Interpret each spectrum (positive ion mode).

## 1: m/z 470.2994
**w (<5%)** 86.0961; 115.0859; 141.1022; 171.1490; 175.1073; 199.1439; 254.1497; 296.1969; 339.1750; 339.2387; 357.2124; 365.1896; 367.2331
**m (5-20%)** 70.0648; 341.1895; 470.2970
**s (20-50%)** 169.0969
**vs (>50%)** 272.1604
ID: Tentative formulas, best first: C22H40N5O6+, score 0.20. Low-mass fragments fit 169.0969 C8H13N2O2+, 70.0648 C4H8N+. Commonly read as 70.0648 (proline immonium), though other structures fit. Retention time: 261 s.

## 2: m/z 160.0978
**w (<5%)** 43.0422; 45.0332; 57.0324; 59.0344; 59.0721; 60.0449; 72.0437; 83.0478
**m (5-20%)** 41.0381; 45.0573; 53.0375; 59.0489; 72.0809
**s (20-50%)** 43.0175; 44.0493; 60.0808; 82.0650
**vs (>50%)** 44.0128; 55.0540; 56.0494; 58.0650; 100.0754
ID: Tentatively C2:0 N-Acyl 5-aminovaleric acid, CC(=O)NCCCCC(=O)O or a related isomer (C7H13NO3, [M+H]+). Likely class: Fatty Acyls. (p = 0.64). Retention time: 539 s.
Peak formulas, by exact mass: m/z 41.0381 C3H5+; m/z 43.0175 C2H3O+; m/z 44.0128 CH2NO+; m/z 44.0493 C2H6N+; m/z 53.0375 C4H5+; m/z 55.0540 C4H7+; m/z 56.0494 C3H6N+; m/z 58.0650 C3H8N+; m/z 59.0489 C3H7O+; m/z 60.0808 C3H10N+; m/z 72.0809 C4H10N+; m/z 82.0650 C5H8N+; m/z 100.0754 C5H10NO+
Candidates for C7H13NO3 [M+H]+, with the chance of each: 0.37 C2:0 N-Acyl 5-aminovaleric acid, CC(=O)NCCCCC(=O)O; 0.63 other

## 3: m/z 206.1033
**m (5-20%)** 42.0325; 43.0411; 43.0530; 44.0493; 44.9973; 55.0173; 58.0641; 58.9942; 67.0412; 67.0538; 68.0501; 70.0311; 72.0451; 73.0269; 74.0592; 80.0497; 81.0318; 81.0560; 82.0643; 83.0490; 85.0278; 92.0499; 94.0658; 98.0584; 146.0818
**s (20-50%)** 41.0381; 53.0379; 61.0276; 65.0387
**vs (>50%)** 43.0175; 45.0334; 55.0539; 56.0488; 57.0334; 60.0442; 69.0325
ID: Ion C8H16NO5+, likely [M+H]+ of C8H15NO5; structure open. Likely class: Organooxygen compounds. (p = 0.88). Retention time: 629 s.
Peak formulas, by exact mass: m/z 41.0381 C3H5+; m/z 43.0175 C2H3O+; m/z 44.0493 C2H6N+; m/z 44.9973 CHO2+; m/z 45.0334 C2H5O+; m/z 53.0379 C4H5+; m/z 55.0173 C3H3O+; m/z 55.0539 C4H7+; m/z 56.0488 C3H6N+; m/z 57.0334 C3H5O+; m/z 58.0641 C3H8N+; m/z 60.0442 C2H6NO+; m/z 61.0276 C2H5O2+; m/z 65.0387 C5H5+; m/z 67.0538 C5H7+; m/z 68.0501 C4H6N+; m/z 69.0325 C4H5O+; m/z 72.0451 C3H6NO+; m/z 74.0592 C3H8NO+; m/z 80.0497 C5H6N+; m/z 82.0643 C5H8N+; m/z 83.0490 C5H7O+; m/z 85.0278 C4H5O2+; m/z 92.0499 C6H6N+; m/z 94.0658 C6H8N+; m/z 146.0818 C6H12NO3+
Candidates for C8H15NO5 [M+H]+, with the chance of each: 0.18 1-Deoxy-N-acetylglucosamine, CC(=O)NC1COC(CO)C(O)C1O; 0.06 CC(=O)NC1C(O)COC(CO)C1O; 0.04 CC(=O)NCC1OC(CO)C(O)C1O; 0.03 CC(=O)NC1C(CO)OCC(O)C1O; 0.69 other

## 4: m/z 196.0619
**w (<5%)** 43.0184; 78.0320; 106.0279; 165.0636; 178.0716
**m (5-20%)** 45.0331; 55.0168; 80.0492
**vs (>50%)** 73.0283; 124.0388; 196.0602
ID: Ion C9H10NO4+, likely [M]+ of C9H10NO4; structure open. Likely class: Pyridines and derivatives. (p = 0.79). Retention time: 861 s.
Peak formulas, by exact mass: m/z 43.0184 C2H3O+; m/z 45.0331 C2H5O+; m/z 55.0168 C3H3O+; m/z 73.0283 C3H5O2+; m/z 80.0492 C5H6N+; m/z 106.0279 C6H4NO+; m/z 124.0388 C6H6NO2+; m/z 196.0602 precursor
Candidates for C9H10NO4 [M]+, with the chance of each: 0.17 O=C(O)CC[n+]1cccc(C(=O)O)c1 (in silico); 0.06 O=C(O)CC[n+]1ccc(C(=O)O)cc1 (in silico); 0.77 other

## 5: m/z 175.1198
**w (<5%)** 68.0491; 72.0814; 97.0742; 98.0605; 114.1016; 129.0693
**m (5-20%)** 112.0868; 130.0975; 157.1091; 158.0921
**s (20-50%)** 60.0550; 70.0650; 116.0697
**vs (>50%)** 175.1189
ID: [M+H]+ of C6H14N4O2, probably Arginine, NC(N)=NCCCC(N)C(=O)O. Likely class: Carboxylic acids and derivatives. (p = 0.85). Retention time: 1559 s.
Peak formulas, by exact mass: m/z 68.0491 C4H6N+; m/z 70.0650 C4H8N+; m/z 112.0868 C5H10N3+; m/z 114.1016 C5H12N3+; m/z 116.0697 C5H10NO2+ (piece *CCCC(N)C(=O)O); m/z 130.0975 C5H12N3O+; m/z 157.1091 C6H13N4O+; m/z 158.0921 C6H12N3O2+; m/z 175.1189 precursor
Candidates for C6H14N4O2 [M+H]+, with the chance of each: 0.85 Arginine, NC(N)=NCCCC(N)C(=O)O; 0.15 other

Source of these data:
Organism: Mus musculus
MS platform: Agilent 6545 series quadrupole
Preparation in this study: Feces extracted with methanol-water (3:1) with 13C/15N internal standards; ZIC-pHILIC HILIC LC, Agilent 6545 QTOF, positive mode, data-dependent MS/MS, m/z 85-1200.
Sample metadata: time: day 14; mouse group: A; material: feces; strain: C57BL/6
Study: Microbe-metabolite associations linked to the rebounding murine gut microbiome post-colonization with vancomycin resistant Enterococcus faecium
